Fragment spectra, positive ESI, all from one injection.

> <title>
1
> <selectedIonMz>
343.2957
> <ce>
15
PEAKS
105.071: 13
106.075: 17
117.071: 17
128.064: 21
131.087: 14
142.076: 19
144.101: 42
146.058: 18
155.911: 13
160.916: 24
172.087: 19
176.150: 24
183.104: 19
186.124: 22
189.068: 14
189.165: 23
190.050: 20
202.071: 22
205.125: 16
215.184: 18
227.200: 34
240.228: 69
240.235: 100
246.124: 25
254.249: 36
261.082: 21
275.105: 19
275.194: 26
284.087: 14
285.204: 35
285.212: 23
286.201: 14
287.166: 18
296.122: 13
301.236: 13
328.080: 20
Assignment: Ion formula probably C19H39N2O3+. This scan alone may not settle the call. Some main peaks are unassigned, so the spectrum may be mixed. tR 7.4 min.

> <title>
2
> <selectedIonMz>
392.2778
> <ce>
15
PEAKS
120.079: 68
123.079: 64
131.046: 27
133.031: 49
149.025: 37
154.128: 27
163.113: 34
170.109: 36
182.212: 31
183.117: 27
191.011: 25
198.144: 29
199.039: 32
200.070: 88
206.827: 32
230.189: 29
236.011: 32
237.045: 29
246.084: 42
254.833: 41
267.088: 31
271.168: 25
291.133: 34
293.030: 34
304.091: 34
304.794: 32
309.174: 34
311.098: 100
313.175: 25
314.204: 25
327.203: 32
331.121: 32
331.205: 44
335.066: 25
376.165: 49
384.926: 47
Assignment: Ion formula probably C23H38NO4+. This scan alone may not settle the call. Some main peaks are unassigned, so the spectrum may be mixed. tR 7.4 min.

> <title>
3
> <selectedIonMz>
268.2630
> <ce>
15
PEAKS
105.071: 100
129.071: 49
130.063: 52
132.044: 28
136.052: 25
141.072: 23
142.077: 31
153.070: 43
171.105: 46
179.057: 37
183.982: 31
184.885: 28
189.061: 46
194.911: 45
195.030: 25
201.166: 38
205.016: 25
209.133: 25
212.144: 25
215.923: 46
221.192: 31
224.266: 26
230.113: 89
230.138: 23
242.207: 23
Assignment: Ion formula probably C17H34NO+. This ion alone may not settle the call. Some main peaks are unassigned, so the spectrum may be mixed. tR 7.5 min.

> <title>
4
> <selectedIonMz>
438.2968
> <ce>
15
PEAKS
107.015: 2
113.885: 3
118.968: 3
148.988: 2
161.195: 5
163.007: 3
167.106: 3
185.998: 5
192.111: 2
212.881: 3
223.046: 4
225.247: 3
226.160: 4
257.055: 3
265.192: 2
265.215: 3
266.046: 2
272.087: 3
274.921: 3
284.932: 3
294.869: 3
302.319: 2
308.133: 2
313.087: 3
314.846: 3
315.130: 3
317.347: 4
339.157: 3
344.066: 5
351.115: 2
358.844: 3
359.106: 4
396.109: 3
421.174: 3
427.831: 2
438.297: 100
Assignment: Composition C26H41NNaO3+; not identified further. This ion alone may not settle the call. tR 7.6 min.

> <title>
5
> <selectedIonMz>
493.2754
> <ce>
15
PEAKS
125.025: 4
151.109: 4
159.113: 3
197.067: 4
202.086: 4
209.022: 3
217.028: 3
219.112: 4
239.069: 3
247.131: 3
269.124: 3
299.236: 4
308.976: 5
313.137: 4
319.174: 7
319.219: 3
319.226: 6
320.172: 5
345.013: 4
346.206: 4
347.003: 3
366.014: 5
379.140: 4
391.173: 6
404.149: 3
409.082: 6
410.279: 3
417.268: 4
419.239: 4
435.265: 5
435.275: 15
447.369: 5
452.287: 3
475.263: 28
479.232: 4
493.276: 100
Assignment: Losses from the precursor: H2O to 475.263. tR 7.6 min.

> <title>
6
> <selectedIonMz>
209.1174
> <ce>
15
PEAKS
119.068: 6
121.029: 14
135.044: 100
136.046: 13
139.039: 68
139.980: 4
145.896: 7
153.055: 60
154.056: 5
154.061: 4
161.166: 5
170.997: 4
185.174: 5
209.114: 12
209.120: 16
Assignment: Composition C12H17O3+; not identified further. This scan alone may not settle the call. tR 7.6 min.
Annotated peaks: m/z 209.120 precursor | m/z 153.055 C8H9O3+ loss of C4H8 | m/z 139.039 C7H7O3+ loss of C5H10 | m/z 135.044 C8H7O2+ loss of C4H10O | m/z 121.029 C7H5O2+ loss of C5H12O

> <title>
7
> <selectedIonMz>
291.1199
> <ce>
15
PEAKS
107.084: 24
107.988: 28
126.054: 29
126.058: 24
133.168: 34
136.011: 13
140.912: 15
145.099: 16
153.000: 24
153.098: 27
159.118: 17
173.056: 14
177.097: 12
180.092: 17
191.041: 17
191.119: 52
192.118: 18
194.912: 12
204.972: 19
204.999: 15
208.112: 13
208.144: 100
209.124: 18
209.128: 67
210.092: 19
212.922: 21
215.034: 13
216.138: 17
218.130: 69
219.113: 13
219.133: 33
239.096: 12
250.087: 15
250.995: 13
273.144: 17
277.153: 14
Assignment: Ion formula probably C14H20NaO5+. Some main peaks are unassigned, so the spectrum may be mixed. tR 7.6 min.

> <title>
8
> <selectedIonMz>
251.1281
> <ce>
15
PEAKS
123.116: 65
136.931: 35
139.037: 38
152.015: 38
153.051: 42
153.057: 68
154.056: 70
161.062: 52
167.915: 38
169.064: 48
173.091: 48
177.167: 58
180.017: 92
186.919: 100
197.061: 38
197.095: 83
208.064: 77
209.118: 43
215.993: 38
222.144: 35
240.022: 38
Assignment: Ion formula probably C14H19O4+. This scan alone may not settle the call. Some main peaks are unassigned, so the spectrum may be mixed. tR 7.6 min.

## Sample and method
MS platform: Waters SYNAPT G2-S
